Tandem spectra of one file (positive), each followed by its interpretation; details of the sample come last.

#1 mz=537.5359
strong (>30%): 281.2973 [C18H37N2+] 282.2813 [C18H36NO+] 299.3075 [C18H39N2O+]
medium (5-30%): 123.0434 [C7H7O2+] 300.3056 537.5363 [C34H69N2O2+ (precursor)]
weak (<5%): 85.0766 [C4H9N2+] 220.8461 254.2474 [C16H32NO+] 282.2073 283.2835 284.1715 291.1227 454.0740
Annotation: Tentatively N-[2-(hexadecanoylamino)ethyl]hexadecanamide, CCCCCCCCCCCCCCCC(=O)NCCNC(=O)CCCCCCCCCCCCCCC or a related isomer (C34H68N2O2, [M+H]+). Confidence 0.64. Eluted at 507 s.
Ranked candidates for C34H68N2O2 [M+H]+: N-[2-(hexadecanoylamino)ethyl]hexadecanamide, CCCCCCCCCCCCCCCC(=O)NCCNC(=O)CCCCCCCCCCCCCCC: 0.64 | other: 0.36

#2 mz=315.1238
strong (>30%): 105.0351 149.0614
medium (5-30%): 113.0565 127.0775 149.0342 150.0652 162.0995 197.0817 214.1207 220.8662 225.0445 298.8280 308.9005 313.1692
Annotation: Best ion formula, uncertain: C18H19O5+. Some main peaks are unassigned, so the spectrum may be mixed. Eluted at 494 s.

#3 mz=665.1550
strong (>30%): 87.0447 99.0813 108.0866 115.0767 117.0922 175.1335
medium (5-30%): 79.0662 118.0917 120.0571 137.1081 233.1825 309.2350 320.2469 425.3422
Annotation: Fragments with one fitting formula: 137.1081 C8H13N2+, 117.0922 C6H13O2+, 115.0767 C6H11O2+, 99.0813 C6H11O+, 87.0447 C4H7O2+. Eluted at 501 s.

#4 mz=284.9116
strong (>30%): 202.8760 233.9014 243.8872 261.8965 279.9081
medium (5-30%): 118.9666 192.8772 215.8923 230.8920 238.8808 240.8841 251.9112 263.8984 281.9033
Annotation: Reads as inorganic or metal-containing ion. A better scan would help confirm this. Confidence 0.76. Eluted at 544 s.

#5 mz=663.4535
strong (>30%): 327.0786 383.1443 439.2060 [C26H32O4P+] 495.2688 [C30H40O4P+] 496.2705 551.3268 [C34H48O4P+] 607.3876 [C38H56O4P+] 608.4011 [C38H57O4P+•] 663.4521 [C42H64O4P+ (precursor)]
medium (5-30%): 117.0937 233.0336 251.0469 [C12H12O4P+] 264.2664 328.0875
Annotation: [M+H]+ of C42H63O4P; probably Tris(2,4-di-tert-butylphenyl)phosphate, CC(C)(C)c1ccc(OP(=O)(Oc2ccc(C(C)(C)C)cc2C(C)(C)C)Oc2ccc(C(C)(C)C)cc2C(C)(C)C)c(C(C)(C)C)c1 or a near isomer. Likely class: Organic phosphoric acids and derivatives. Confidence 0.79. Eluted at 542 s.
Ranked candidates for C42H63O4P [M+H]+: Tris(2,4-di-tert-butylphenyl)phosphate, CC(C)(C)c1ccc(OP(=O)(Oc2ccc(C(C)(C)C)cc2C(C)(C)C)Oc2ccc(C(C)(C)C)cc2C(C)(C)C)c(C(C)(C)C)c1: 0.50 | tris(3,4-ditert-butylphenyl) phosphate, CC(C)(C)c1ccc(OP(=O)(Oc2ccc(C(C)(C)C)c(C(C)(C)C)c2)Oc2ccc(C(C)(C)C)c(C(C)(C)C)c2)cc1C(C)(C)C: 0.04 | tris(2,6-ditert-butylphenyl) phosphate, CC(C)(C)c1cccc(C(C)(C)C)c1OP(=O)(Oc1c(C(C)(C)C)cccc1C(C)(C)C)Oc1c(C(C)(C)C)cccc1C(C)(C)C: 0.03 | tris(2,3-ditert-butylphenyl) phosphate, CC(C)(C)c1cccc(OP(=O)(Oc2cccc(C(C)(C)C)c2C(C)(C)C)Oc2cccc(C(C)(C)C)c2C(C)(C)C)c1C(C)(C)C: 0.03 | other: 0.40

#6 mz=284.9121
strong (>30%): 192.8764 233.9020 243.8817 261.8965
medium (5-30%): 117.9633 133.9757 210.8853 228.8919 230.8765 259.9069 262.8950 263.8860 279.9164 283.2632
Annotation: Reads as inorganic or metal-containing ion. A better scan would help confirm this. Confidence 0.77. Eluted at 512 s.

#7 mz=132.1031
strong (>30%): 86.0970 [C5H12N+]
medium (5-30%): 79.9988 84.9935 86.9422 87.0976 88.0050 97.0088 98.9640 106.0154 107.0123 115.9667 116.9707 117.9570 132.1026 [C6H14NO2+ (precursor)]
Annotation: Likely formula C6H13NO2 ([M+H]+, ion C6H14NO2+). A better scan would help confirm this. Confidence 0.92. Eluted at 477 s.
Ranked candidates for C6H13NO2 [M+H]+: Leucine, CC(C)CC(N)C(=O)O: 0.12 | Isoleucine, CCC(C)C(N)C(=O)O: 0.06 | Norleucine, CCCCC(N)C(=O)O: 0.04 | other: 0.78

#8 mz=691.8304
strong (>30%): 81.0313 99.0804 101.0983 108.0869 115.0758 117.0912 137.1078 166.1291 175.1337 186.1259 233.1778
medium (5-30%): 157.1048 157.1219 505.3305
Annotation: Fragments with one fitting formula: 137.1078 C8H13N2+. Eluted at 534 s.

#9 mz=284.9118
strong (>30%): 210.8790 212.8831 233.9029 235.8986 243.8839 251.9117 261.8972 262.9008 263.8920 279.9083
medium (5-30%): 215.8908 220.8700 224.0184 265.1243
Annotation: Reads as inorganic or metal-containing ion. A better scan would help confirm this. Confidence 0.64. Eluted at 480 s.

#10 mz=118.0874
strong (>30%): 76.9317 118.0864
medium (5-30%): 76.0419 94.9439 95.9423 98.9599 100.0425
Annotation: Best ion formula, uncertain: C5H12NO2+. A better scan would help confirm this. Eluted at 542 s.

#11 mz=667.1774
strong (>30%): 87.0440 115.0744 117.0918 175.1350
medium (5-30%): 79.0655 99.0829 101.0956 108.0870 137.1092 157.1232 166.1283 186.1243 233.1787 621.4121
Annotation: Reads as siloxane background ion. A better scan would help confirm this. Confidence 0.93. Eluted at 511 s.

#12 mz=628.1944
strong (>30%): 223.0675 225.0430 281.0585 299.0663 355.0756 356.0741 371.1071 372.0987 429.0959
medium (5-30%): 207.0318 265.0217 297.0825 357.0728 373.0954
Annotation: Reads as siloxane background ion. A better scan would help confirm this. Confidence 0.93. Eluted at 477 s.

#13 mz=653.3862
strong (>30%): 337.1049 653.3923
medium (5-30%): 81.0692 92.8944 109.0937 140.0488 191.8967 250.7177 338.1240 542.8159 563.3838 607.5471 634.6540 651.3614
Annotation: Not annotated. Eluted at 525 s.

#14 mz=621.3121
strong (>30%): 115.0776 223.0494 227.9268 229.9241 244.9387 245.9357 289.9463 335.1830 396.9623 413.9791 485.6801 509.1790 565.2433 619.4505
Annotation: Ion formula C33H51O7P2+; adduct and structure open. A better scan would help confirm this. Some main peaks are unassigned, so the spectrum may be mixed. Eluted at 493 s.

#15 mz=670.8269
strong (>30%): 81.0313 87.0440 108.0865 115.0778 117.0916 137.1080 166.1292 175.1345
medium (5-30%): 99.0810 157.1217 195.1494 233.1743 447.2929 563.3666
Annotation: Fragments with one fitting formula: 137.1080 C8H13N2+, 87.0440 C4H7O2+. Eluted at 512 s.

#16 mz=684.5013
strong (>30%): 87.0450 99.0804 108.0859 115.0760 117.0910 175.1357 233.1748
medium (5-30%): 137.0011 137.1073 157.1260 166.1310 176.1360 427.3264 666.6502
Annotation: Fragments with one fitting formula: 137.1073 C8H13N2+, 87.0450 C4H7O2+. Eluted at 541 s.

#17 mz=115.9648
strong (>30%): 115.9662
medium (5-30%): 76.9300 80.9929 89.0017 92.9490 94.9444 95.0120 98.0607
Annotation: Reads as inorganic or metal-containing ion. A better scan would help confirm this. Confidence 0.58. Eluted at 507 s.

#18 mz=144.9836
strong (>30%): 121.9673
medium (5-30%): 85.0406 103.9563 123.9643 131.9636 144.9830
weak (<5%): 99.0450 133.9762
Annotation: Reads as inorganic or metal-containing ion. Confidence 0.80. Eluted at 522 s.

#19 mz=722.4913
strong (>30%): 327.0762 [C18H16O4P+] 439.2069 [C26H32O4P+] 495.2711 607.3954 663.4573 [C42H64O4P+] 664.4542 [C41H63NO4P+]
medium (5-30%): 251.0491 328.0787 383.1400 [C22H24O4P+] 440.2041 496.2753 551.3299 [C34H48O4P+] 608.3951 [C38H57O4P+•] 685.4340
Annotation: Best ion formula, uncertain: C44H69NO5P+. Confidence 0.58. Eluted at 548 s.

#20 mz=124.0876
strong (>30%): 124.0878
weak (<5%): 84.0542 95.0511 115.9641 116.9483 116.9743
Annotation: Best ion formula, uncertain: C6H10N3+. A better scan would help confirm this. Eluted at 502 s.

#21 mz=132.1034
strong (>30%): 86.0966 [C5H12N+]
medium (5-30%): 78.9988 88.0066 91.0072 97.0102 114.9065 114.9739 115.9643 118.0258 132.1024 [C6H14NO2+ (precursor)]
weak (<5%): 84.9944 86.0660 111.0237 129.9660
Annotation: Tentatively Leucine, CC(C)CC(N)C(=O)O or a related isomer (C6H13NO2, [M+H]+). Confidence 0.51. Eluted at 550 s.
Ranked candidates for C6H13NO2 [M+H]+: Leucine, CC(C)CC(N)C(=O)O: 0.51 | Isoleucine, CCC(C)C(N)C(=O)O: 0.07 | other: 0.42

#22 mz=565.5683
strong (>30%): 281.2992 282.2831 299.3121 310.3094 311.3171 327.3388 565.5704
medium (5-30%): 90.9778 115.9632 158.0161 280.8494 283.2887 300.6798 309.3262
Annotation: Best ion formula, uncertain: C36H73N2O2+. Eluted at 499 s.

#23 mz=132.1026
strong (>30%): 86.0970 [C5H12N+]
medium (5-30%): 87.1001 88.0035 89.0024 90.0519 97.0095 100.0146 106.0119 115.9638 121.0233 132.1004
weak (<5%): 86.9364 118.9667 121.1068
Annotation: Tentatively Leucine, CC(C)CC(N)C(=O)O or a related isomer (C6H13NO2, [M+H]+). A better scan would help confirm this. Confidence 0.54. Eluted at 514 s.
Ranked candidates for C6H13NO2 [M+H]+: Leucine, CC(C)CC(N)C(=O)O: 0.54 | Isoleucine, CCC(C)C(N)C(=O)O: 0.10 | other: 0.36

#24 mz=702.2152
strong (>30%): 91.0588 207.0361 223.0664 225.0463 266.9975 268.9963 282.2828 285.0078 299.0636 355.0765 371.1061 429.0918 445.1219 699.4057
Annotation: Reads as siloxane background ion. A better scan would help confirm this. Confidence 0.91. Eluted at 509 s.

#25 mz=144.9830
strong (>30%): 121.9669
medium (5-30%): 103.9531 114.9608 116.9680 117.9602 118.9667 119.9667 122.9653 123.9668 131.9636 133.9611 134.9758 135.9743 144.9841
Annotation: Reads as inorganic or metal-containing ion. Confidence 0.80. Eluted at 484 s.

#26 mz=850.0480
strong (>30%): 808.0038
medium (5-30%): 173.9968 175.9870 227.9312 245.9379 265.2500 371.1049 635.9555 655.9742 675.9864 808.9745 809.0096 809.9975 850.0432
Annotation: Neutral losses: C3H6 to 808.0038. Eluted at 501 s.

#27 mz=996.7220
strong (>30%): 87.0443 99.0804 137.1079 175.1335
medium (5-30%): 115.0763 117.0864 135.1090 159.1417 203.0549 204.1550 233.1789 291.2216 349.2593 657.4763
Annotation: Fragments with one fitting formula: 137.1079 C8H13N2+, 115.0763 C6H11O2+, 87.0443 C4H7O2+. Eluted at 514 s.

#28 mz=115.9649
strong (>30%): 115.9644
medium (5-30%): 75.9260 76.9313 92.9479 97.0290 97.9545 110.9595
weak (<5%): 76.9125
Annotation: Reads as inorganic or metal-containing ion. Confidence 0.80. Eluted at 541 s.

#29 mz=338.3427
strong (>30%): 321.3191 338.3423 [C22H44NO+ (precursor)]
medium (5-30%): 83.0851 [C6H11+] 95.0864 [C7H11+] 97.1011 [C7H13+] 109.1018 [C8H13+] 111.0818 [C7H11O+] 111.1165 [C8H15+] 114.0913 [C6H12NO+] 121.1019 [C9H13+] 123.1178 [C9H15+] 135.1171 [C10H15+] 170.1562 303.3086
Annotation: Ion formula C22H44NO+; adduct and structure open. Confidence 0.99. Eluted at 490 s.

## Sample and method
Acquired on: maXis
Sample metadata: run type: blank
Dataset: CMI - UVA Fecal Metabolomics 10.11.2018
